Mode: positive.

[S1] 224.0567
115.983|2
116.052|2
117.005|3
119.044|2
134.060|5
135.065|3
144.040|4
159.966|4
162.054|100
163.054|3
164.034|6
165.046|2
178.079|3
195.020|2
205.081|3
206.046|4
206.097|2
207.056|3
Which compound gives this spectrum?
Ion C10H10NO5+, likely [M+H]+ of C10H9NO5; structure open. A better scan would help confirm this. (p = 0.83). Retention 36 s.
Fragment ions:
134.060 = C8H8NO+
162.054 = C9H8NO2+
164.034 = C8H6NO3+
Possible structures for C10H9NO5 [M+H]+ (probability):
2,3-dihydro-3,5-dihydroxy-2-oxo-3-indoleacetic acid, O=C(O)CC1(O)C(=O)Nc2ccc(O)cc21, p=0.29
3-(2-carboxyethanimidoyl)-2-hydroxybenzoic acid, N=C(CC(=O)O)c1cccc(C(=O)O)c1O, p=0.03
something else, p=0.68

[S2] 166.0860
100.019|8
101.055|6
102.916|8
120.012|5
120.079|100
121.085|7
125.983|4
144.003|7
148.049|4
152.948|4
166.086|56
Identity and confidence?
Composition C9H12NO2+; not identified further. A better scan would help confirm this. Retention 40 s.

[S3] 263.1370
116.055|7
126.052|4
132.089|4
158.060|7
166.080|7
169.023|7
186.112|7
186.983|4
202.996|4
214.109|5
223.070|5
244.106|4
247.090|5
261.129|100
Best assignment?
Ion formula probably C12H20N2NaO3+. This ion alone may not settle the call. Retention 108 s.

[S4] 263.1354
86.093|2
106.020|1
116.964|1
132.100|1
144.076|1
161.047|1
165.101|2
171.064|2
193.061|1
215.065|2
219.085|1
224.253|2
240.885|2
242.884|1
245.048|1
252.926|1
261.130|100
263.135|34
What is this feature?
Ion formula probably C12H20N2NaO3+. This ion alone may not settle the call. Retention 110 s.

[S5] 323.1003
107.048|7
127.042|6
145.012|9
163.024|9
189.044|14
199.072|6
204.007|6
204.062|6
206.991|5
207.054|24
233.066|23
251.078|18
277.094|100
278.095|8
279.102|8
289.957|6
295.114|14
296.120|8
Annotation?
Reads as metal adduct ion. (p = 0.51). Retention 110 s.

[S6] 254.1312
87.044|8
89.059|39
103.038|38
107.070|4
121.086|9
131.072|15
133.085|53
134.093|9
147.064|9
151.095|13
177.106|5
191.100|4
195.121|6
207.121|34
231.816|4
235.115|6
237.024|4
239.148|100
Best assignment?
No annotation. Retention 111 s.

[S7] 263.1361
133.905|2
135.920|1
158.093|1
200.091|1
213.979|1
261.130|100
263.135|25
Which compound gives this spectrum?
Ion formula probably C12H20N2NaO3+. This ion alone may not settle the call. Retention 112 s.

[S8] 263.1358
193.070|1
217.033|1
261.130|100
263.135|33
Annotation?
Ion formula probably C12H20N2NaO3+. This ion alone may not settle the call. Retention 113 s.

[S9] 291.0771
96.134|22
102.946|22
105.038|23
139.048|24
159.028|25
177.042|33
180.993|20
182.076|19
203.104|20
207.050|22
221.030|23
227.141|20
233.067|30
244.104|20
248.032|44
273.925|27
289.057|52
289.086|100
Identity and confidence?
No annotation. Retention 114 s.

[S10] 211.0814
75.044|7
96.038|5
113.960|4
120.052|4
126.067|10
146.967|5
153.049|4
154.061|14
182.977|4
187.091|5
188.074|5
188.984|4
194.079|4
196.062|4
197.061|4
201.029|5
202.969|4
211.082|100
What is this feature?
Tentatively 1,3,7-trimethyluric acid, Cn1c(=O)c2c(nc(O)n2C)n(C)c1=O or a related isomer (C8H10N4O3, [M+H]+). Retention 119 s.

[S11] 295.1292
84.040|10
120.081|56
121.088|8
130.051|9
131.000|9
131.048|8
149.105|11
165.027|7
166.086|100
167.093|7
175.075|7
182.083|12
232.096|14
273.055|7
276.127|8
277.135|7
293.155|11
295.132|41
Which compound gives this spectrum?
[M+H]+ of C14H18N2O5; best candidate, uncertain: Glutamylphenylalanine, NC(CCC(=O)NC(Cc1ccccc1)C(=O)O)C(=O)O. (p = 0.61). Retention 122 s.
Fragment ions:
120.081 = C8H10N+
131.048 = C9H7O+
166.086 = C9H12NO2+
175.075 = C11H11O2+
182.083 = C12H10N2+•
232.096 = C13H14NO3+
Possible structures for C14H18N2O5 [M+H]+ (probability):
Glutamylphenylalanine, NC(CCC(=O)NC(Cc1ccccc1)C(=O)O)C(=O)O, p=0.61
something else, p=0.39

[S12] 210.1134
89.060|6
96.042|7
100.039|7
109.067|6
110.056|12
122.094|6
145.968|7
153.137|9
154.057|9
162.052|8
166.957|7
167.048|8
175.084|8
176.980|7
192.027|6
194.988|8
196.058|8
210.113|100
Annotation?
Ion formula probably C11H16NO3+. A better scan would help confirm this. Retention 123 s.

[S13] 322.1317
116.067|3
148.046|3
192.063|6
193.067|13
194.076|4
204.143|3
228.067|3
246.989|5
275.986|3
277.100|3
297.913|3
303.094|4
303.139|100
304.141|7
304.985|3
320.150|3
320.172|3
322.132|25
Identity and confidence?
Ion formula probably C17H16N5O2+. A better scan would help confirm this. Retention 125 s.

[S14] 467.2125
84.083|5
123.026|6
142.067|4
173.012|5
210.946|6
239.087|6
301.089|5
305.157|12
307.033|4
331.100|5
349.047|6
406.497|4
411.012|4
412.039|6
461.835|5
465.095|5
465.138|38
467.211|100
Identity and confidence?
Unknown. Retention 127 s.

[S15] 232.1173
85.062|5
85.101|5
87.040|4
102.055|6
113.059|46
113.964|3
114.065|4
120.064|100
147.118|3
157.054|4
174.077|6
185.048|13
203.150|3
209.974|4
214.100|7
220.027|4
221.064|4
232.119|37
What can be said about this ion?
Ion formula probably C10H18NO5+. A better scan would help confirm this. Much of the strong signal is not assigned to this ion. Retention 128 s.

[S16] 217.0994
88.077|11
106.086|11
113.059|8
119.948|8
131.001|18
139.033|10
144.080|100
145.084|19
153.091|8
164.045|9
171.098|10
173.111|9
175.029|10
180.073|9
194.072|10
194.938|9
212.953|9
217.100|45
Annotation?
Small ions: 106.086 C4H12NO2+. Retention 128 s.

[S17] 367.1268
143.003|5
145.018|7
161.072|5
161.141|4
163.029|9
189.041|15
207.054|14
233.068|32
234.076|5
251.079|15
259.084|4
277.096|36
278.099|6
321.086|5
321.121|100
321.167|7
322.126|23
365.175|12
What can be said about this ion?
Ion formula probably C20H19N2O5+. A better scan would help confirm this. Retention 131 s.

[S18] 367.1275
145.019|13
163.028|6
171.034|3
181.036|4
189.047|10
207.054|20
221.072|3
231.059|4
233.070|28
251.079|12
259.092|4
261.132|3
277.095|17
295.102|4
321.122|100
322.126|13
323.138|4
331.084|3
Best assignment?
Ion formula probably C20H19N2O5+. A better scan would help confirm this. (p = 0.77). Retention 132 s.
Fragment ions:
207.054 = C13H7N2O+
233.070 = C15H9N2O+
251.079 = C12H13NO5+•
277.095 = C14H15NO5+•
321.122 = C19H17N2O3+

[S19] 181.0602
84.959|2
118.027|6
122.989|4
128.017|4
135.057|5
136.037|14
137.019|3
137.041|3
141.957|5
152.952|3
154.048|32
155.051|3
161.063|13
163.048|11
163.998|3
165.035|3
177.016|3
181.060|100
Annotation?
Ion formula probably C8H9N2O3+. Retention 132 s.

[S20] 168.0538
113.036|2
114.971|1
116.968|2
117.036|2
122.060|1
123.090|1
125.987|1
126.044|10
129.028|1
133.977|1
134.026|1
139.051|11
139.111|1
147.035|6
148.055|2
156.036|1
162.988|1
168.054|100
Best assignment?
Precursor loses C2H2O to 126.044. Retention 132 s.

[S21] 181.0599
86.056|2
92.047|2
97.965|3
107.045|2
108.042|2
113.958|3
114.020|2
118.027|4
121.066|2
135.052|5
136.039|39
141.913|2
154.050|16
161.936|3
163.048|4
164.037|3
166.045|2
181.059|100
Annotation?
Ion C8H9N2O3+, likely [M+H]+ of C8H8N2O3; structure open. A better scan would help confirm this. (p = 0.89). Retention 133 s.
Fragment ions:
136.039 = C7H6NO2+
154.050 = C7H8NO3+
181.059 = C8H9N2O3+ precursor

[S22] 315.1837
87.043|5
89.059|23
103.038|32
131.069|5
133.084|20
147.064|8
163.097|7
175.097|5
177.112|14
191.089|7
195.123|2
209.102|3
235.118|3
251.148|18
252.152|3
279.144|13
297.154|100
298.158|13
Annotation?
Probably not a sample metabolite as such: magnesium adduct ion, MgC15H31O3S+. (p = 0.50). Retention 133 s.

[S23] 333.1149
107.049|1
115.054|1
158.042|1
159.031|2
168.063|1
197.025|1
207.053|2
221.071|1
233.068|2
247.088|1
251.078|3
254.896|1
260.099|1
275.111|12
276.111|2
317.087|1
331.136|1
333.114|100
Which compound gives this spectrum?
Ion formula probably C12H22NaO9+. A better scan would help confirm this. Retention 133 s.

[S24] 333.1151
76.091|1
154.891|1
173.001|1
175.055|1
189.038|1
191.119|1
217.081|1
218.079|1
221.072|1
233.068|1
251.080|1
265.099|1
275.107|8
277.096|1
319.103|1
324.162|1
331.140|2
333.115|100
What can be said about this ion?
Ion formula probably C12H22NaO9+. A better scan would help confirm this. Retention 134 s.

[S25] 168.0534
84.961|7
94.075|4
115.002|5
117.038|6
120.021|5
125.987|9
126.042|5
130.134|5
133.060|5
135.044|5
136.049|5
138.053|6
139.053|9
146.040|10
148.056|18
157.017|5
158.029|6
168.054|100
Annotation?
Precursor loses C2H2O to 126.042. Retention 134 s.

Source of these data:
Source: Homo sapiens
MS platform: maXis impact HD
Extract: 90% ethanol-water
Material: stool (fecal swab)
Method: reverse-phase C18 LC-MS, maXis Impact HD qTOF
Dataset: American Gut Phase 1 - Metabolomics
